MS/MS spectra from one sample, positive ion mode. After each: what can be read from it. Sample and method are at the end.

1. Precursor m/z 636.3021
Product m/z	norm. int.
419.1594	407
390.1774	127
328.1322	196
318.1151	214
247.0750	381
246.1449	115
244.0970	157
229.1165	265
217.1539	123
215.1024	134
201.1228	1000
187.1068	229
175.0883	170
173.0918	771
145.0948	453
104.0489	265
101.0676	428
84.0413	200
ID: Ion C28H42N7O10+, likely [M+H]+ of C28H41N7O10; structure open. Elutes at 3.6 min.
Annotated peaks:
  104.0489: C7H6N+
  173.0918: C7H13N2O3+
  187.1068: C8H15N2O3+
  201.1228: C9H17N2O3+
  217.1539: C10H21N2O3+
  244.0970: C14H14NO3+

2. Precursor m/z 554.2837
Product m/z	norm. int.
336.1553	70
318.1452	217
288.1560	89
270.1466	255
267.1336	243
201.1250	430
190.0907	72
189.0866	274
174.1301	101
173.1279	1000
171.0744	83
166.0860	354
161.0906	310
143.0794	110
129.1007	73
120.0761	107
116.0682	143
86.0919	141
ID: Ion C25H40N5O9+, likely [M+H]+ of C25H39N5O9; structure open. Elutes at 3.7 min.
Annotated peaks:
  166.0860: C9H12NO2+
  173.1279: C8H17N2O2+
  189.0866: C7H13N2O4+
  201.1250: C12H15N3+•
  267.1336: C13H19N2O4+
  336.1553: C16H22N3O5+
Candidates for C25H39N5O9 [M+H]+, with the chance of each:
  CC(C)CC(NC(=O)C(N)CO)C(=O)NC(CO)C(=O)NC(C(=O)NC(Cc1ccccc1)C(=O)O)C(C)O (in silico), p=0.07
  CCC(C)C(NC(=O)C(N)CO)C(=O)NC(CO)C(=O)NC(C(=O)NC(Cc1ccccc1)C(=O)O)C(C)O (in silico), p=0.04
  none of these, p=0.89

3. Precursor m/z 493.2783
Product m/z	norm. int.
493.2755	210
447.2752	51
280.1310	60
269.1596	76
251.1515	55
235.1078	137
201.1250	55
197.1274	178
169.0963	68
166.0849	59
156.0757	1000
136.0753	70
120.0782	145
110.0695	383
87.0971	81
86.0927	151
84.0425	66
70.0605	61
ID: Ion formula probably C23H37N6O6+. Elutes at 3.6 min.
Annotated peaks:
  136.0753: C8H10NO+
  156.0757: C6H10N3O2+
  166.0849: C9H12NO2+
  169.0963: C8H13N2O2+
  197.1274: C10H17N2O2+
  235.1078: C12H15N2O3+
  269.1596: C12H21N4O3+
  493.2755: C23H37N6O6+ (precursor)

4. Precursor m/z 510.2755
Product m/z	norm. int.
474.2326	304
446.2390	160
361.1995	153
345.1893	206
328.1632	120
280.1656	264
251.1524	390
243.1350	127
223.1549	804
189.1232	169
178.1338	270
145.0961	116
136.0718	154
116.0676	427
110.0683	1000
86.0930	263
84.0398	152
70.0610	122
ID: Fragments with one fitting formula: 145.0961 C6H13N2O2+. Elutes at 3.4 min.

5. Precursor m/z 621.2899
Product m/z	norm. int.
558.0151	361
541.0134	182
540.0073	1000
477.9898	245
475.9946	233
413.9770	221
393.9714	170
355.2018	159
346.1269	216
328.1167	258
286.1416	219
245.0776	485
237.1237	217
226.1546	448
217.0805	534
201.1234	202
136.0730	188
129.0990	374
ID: Unassigned. Elutes at 3.7 min.

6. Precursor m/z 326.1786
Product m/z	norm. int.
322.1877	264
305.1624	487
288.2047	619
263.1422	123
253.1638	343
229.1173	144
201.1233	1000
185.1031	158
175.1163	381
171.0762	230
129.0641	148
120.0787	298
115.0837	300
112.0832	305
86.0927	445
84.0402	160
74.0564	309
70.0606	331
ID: Unknown. Elutes at 3.7 min.

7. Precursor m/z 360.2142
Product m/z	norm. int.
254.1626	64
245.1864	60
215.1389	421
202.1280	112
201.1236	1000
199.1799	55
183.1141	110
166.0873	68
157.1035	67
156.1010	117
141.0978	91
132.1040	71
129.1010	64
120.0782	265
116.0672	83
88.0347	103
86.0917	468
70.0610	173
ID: Ion C16H30N3O6+, likely [M+H]+ of C16H29N3O6; structure open. A better scan would help confirm this. Elutes at 3.7 min.
Annotated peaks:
  156.1010: C8H14NO2+
  199.1799: C11H23N2O+
  201.1236: C9H17N2O3+
  215.1389: C10H19N2O3+
  245.1864: C12H25N2O3+

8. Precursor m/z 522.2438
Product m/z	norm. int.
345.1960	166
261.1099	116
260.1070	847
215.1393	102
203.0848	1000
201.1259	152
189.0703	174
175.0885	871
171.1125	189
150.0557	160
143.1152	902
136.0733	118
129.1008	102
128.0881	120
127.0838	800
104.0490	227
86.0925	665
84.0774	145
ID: Ion formula probably C21H40N5O6S2+. Elutes at 3.8 min.
Annotated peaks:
  104.0490: C7H6N+
  171.1125: C8H15N2O2+
  175.0885: C7H15N2OS+
  189.0703: C15H9+
  201.1259: C14H17O+
  215.1393: C10H19N2O3+

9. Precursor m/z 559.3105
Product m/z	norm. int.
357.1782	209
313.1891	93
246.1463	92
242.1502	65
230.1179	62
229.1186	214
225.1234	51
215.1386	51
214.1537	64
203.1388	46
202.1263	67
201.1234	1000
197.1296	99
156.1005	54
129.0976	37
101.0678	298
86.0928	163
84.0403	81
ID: Ion C24H43N6O9+, likely [M+H]+ of C24H42N6O9; structure open. Elutes at 3.6 min.
Annotated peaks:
  201.1234: C9H17N2O3+
  203.1388: C9H19N2O3+
  214.1537: C10H20N3O2+
  215.1386: C10H19N2O3+
  225.1234: C11H17N2O3+
  230.1179: C14H16NO2+
  357.1782: C17H27NO7+•

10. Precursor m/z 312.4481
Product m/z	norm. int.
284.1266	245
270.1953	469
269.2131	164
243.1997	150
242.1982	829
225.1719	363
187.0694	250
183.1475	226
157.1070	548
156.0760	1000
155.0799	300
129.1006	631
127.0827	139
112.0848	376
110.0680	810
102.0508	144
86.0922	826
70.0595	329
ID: Not annotated. Elutes at 3.8 min.

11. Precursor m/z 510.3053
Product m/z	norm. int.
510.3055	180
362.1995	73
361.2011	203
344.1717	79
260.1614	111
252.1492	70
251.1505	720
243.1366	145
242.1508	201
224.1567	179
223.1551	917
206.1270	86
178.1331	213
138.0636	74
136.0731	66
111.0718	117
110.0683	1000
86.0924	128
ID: Ion C23H40N7O6+, likely [M+H]+ of C23H39N7O6; structure open. Elutes at 3.4 min.
Annotated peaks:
  178.1331: C10H16N3+
  223.1551: C11H19N4O+
  243.1366: C16H19O2+
  251.1505: C12H19N4O2+
  252.1492: C16H18N3+
  260.1614: C12H18N7+
  510.3055: C23H40N7O6+ (precursor)

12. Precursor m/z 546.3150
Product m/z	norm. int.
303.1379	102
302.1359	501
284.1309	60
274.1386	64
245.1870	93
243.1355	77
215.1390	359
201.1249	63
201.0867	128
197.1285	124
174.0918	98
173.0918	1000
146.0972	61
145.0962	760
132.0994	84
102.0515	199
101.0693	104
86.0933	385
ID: Ion formula probably C24H44N5O9+. Elutes at 3.8 min.
Annotated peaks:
  145.0962: C6H13N2O2+
  173.0918: C7H13N2O3+
  174.0918: C11H12NO+
  197.1285: C10H17N2O2+
  201.0867: C8H13N2O4+
  215.1390: C10H19N2O3+
  274.1386: C11H20N3O5+
  302.1359: C14H22O7+•

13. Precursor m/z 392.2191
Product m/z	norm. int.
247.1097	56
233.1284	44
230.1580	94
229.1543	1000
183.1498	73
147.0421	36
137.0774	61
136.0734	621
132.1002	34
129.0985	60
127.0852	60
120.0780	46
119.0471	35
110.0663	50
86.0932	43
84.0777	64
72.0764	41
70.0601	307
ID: Tentatively Tyr-Pro-Ile, CCC(C)C(NC(=O)C1CCCN1C(=O)C(N)Cc1ccc(O)cc1)C(=O)O or a related isomer (C20H29N3O5, [M+H]+). Elutes at 3.5 min.
Annotated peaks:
  127.0852: C6H11N2O+
  229.1543: C11H21N2O3+
  233.1284: C13H17N2O2+
  247.1097: C18H15O+
Candidates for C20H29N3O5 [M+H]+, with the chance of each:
  Tyr-Pro-Ile, CCC(C)C(NC(=O)C1CCCN1C(=O)C(N)Cc1ccc(O)cc1)C(=O)O, p=0.11
  Tyr-Pro-Leu, CC(C)CC(NC(=O)C1CCCN1C(=O)C(N)Cc1ccc(O)cc1)C(=O)O, p=0.09
  none of these, p=0.80

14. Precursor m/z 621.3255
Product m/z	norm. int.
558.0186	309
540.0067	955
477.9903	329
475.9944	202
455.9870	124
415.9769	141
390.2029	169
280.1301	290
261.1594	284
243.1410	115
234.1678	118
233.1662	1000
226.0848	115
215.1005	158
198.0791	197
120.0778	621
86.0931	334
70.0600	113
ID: Ion C29H45N6O9+, likely [M+H]+ of C29H44N6O9; structure open. Elutes at 3.8 min.

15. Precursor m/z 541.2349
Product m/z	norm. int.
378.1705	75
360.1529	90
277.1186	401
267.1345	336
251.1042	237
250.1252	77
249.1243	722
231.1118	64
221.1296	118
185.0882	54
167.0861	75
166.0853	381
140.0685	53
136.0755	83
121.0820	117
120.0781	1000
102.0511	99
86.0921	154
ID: Ion C24H37N4O8S+, likely [M+H]+ of C24H36N4O8S; structure open. Class: Polypeptides. A better scan would help confirm this. Elutes at 3.9 min.
Annotated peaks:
  136.0755: C8H10NO+
  166.0853: C9H12NO2+
  231.1118: C13H15N2O2+
  249.1243: C16H15N3+•
  251.1042: C9H19N2O4S+
  267.1345: C13H19N2O4+
  277.1186: C14H17N2O4+
Candidates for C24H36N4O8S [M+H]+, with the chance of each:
  CSCCC(NC(=O)C(CC(C)C)NC(=O)C(Cc1ccc(O)cc1)NC(=O)C(N)CC(=O)O)C(=O)O (in silico), p=0.07
  CCC(C)C(NC(=O)C(Cc1ccc(O)cc1)NC(=O)C(N)CC(=O)O)C(=O)NC(CCSC)C(=O)O (in silico), p=0.06
  none of these, p=0.87

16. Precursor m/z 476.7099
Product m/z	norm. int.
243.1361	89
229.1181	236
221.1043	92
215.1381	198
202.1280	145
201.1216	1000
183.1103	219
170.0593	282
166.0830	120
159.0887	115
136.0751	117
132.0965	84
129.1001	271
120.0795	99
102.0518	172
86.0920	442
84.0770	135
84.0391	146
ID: Unknown. Elutes at 3.5 min.

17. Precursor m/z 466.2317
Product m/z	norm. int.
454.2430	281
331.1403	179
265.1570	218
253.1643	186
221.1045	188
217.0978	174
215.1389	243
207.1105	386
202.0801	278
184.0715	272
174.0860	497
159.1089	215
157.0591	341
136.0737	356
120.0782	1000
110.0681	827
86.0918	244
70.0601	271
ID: Ion formula probably C21H32N5O7+. A better scan would help confirm this. Elutes at 3.4 min.
Annotated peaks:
  136.0737: C6H8N4+•
  174.0860: C6H12N3O3+
  184.0715: C7H10N3O3+
  215.1389: C10H19N2O3+
  221.1045: C12H15NO3+•
Candidates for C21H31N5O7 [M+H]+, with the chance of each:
  CC(C)C(NC(=O)C(Cc1ccccc1)NC(=O)C(CO)NC(=O)C(N)CC(N)=O)C(=O)O (in silico), p=0.10
  none of these, p=0.90

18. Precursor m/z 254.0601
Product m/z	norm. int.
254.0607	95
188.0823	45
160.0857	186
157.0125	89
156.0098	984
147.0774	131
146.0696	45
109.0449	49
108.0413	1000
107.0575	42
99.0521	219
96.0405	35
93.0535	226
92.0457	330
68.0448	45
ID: Ion formula C10H12N3O3S+; adduct and structure open. A better scan would help confirm this. Elutes at 3.9 min.

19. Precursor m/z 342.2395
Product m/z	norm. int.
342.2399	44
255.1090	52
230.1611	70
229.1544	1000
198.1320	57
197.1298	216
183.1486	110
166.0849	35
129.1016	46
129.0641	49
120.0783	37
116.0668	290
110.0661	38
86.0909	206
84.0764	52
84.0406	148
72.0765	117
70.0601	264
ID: diprotin A, CCC(C)C(N)C(=O)N1CCCC1C(=O)NC(C(=O)O)C(C)CC or a close isomer (C17H31N3O4, [M+H]+). Elutes at 3.7 min.

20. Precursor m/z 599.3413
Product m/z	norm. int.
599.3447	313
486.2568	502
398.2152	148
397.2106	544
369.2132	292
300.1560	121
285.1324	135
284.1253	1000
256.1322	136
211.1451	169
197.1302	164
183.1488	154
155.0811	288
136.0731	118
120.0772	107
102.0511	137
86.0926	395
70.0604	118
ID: Ion formula probably C27H47N6O9+. Elutes at 3.6 min.
Annotated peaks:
  155.0811: C7H11N2O2+
  183.1488: C10H19N2O+
  256.1322: C16H18NO2+
  369.2132: C17H29N4O5+
  397.2106: C20H31NO7+•
  599.3447: C27H47N6O9+ (precursor)

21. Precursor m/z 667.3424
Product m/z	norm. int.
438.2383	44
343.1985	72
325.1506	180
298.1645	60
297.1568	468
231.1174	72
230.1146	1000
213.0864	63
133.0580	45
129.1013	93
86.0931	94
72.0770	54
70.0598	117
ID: Ion formula probably C29H47N8O10+. Elutes at 3.6 min.
Annotated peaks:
  230.1146: C10H12N7+
  297.1568: C14H17N8+
  438.2383: C25H32N3O4+

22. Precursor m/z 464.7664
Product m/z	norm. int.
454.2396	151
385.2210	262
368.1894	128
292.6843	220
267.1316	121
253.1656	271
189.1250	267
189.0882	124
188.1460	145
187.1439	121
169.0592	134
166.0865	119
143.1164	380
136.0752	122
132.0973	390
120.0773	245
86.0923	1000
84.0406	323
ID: Fragments with one fitting formula: 166.0865 C9H12NO2+. Elutes at 3.6 min.

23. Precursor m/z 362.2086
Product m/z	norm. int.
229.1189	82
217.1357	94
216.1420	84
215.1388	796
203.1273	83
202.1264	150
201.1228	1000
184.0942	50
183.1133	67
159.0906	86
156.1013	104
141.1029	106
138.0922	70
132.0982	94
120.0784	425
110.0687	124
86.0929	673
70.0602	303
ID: Tentatively Phe-Pro-Val, CC(C)C(NC(=O)C1CCCN1C(=O)C(N)Cc1ccccc1)C(=O)O or a related isomer (C19H27N3O4, [M+H]+). Elutes at 3.7 min.
Annotated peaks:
  156.1013: C8H14NO2+
  159.0906: C10H11N2+
  183.1133: C9H15N2O2+
  201.1228: C9H17N2O3+
  215.1388: C10H19N2O3+
  229.1189: C10H17N2O4+
Candidates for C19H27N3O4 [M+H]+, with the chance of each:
  Phe-Pro-Val, CC(C)C(NC(=O)C1CCCN1C(=O)C(N)Cc1ccccc1)C(=O)O, p=0.60
  none of these, p=0.40

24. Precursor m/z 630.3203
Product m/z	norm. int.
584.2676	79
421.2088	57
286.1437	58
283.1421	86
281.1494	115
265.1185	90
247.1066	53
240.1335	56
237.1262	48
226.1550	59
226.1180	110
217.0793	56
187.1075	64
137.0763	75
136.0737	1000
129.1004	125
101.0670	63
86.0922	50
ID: Ion C31H44N5O9+, likely [M+H]+ of C31H43N5O9; structure open. A better scan would help confirm this. Elutes at 3.8 min.
Annotated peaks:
  136.0737: C6H8N4+•
  187.1075: C8H15N2O3+
  226.1180: C10H16N3O3+
  226.1550: C11H20N3O2+
  237.1262: C17H17O+
  240.1335: C11H18N3O3+
  247.1066: C13H15N2O3+
  265.1185: C13H17N2O4+
  281.1494: C14H21N2O4+
  286.1437: C17H20NO3+
  584.2676: C29H38N5O8+

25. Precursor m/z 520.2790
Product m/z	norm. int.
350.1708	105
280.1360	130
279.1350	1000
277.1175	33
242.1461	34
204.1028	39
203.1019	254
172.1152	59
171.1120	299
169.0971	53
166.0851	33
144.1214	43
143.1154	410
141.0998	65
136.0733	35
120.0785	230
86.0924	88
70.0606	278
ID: Ion C25H38N5O7+, likely [M+H]+ of C25H37N5O7; structure open. Elutes at 3.6 min.
Annotated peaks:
  169.0971: C8H13N2O2+
  171.1120: C8H15N2O2+
  203.1019: C8H15N2O4+
  279.1350: C17H17N3O+•
  350.1708: C17H24N3O5+

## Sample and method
Sample origin: Homo sapiens
Instrument: maXis
Study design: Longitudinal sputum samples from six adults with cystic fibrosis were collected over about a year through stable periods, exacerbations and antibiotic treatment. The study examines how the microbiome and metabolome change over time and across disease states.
Material: sputum
Extract: ethyl acetate and methanol
Method: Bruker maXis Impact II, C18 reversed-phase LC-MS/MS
Clinical group: cystic fibrosis
Project: Longitudinal CF Sputum Samples
Repository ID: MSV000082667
